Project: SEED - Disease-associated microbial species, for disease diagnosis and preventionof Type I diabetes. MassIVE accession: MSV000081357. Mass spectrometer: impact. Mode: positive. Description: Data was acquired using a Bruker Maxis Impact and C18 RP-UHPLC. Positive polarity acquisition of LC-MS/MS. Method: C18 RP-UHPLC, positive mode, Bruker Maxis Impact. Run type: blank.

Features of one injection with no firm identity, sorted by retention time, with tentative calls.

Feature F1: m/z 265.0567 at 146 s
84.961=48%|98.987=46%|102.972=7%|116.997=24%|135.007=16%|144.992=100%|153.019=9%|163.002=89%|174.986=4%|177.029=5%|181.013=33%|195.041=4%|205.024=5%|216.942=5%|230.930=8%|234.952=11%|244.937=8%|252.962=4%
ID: Probably not a sample metabolite as such: calcium adduct ion, CaC6H18O7Na+. (p = 0.87)

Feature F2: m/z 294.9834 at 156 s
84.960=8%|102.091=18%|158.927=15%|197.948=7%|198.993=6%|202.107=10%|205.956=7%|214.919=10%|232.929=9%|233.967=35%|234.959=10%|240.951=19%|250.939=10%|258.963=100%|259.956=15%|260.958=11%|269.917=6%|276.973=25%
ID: Likely inorganic or metal-containing ion. (p = 0.80)

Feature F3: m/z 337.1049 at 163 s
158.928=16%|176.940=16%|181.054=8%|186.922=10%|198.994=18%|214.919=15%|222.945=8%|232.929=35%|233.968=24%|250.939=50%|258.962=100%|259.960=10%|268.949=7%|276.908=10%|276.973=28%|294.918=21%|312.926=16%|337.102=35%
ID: Ion formula probably C18H18NaO5+. Another ion of the same compound would help confirm this. Much of the strong signal is not assigned to this ion.

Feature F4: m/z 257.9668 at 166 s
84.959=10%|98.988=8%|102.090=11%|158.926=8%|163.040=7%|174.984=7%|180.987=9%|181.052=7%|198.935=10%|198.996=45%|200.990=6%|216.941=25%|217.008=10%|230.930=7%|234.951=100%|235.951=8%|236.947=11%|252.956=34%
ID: Likely inorganic or metal-containing ion. (p = 0.80)

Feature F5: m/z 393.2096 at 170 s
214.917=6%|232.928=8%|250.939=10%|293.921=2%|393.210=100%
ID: Ion formula probably C16H34NaO9+. Another ion of the same compound would help confirm this.

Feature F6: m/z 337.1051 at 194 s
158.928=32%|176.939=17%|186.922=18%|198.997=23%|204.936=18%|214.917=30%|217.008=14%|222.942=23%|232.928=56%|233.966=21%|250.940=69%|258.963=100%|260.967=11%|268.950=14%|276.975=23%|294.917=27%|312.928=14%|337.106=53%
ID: Ion formula probably C18H18NaO5+. Another ion of the same compound would help confirm this. Much of the strong signal is not assigned to this ion.

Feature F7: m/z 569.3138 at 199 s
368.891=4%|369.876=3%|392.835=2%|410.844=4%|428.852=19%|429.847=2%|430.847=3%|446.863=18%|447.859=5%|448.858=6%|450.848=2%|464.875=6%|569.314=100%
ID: Composition C24H50NaO13+; not identified further. Another ion of the same compound would help confirm this.

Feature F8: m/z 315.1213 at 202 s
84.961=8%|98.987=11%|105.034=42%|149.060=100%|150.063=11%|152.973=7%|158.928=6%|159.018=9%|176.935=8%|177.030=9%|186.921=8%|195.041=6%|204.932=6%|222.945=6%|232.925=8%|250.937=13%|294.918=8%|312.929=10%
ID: Tentatively Diethylene glycol dibenzoate, O=C(OCCOCCOC(=O)c1ccccc1)c1ccccc1 (C18H18O5, [M+H]+). This scan alone may not settle the call. (p = 0.56).
Assigned peaks: 149.060 C9H9O2+; 105.034 C7H5O+
Ranked candidates for C18H18O5 [M+H]+: Diethylene glycol dibenzoate, O=C(OCCOCCOC(=O)c1ccccc1)c1ccccc1 (56%); something else (44%)
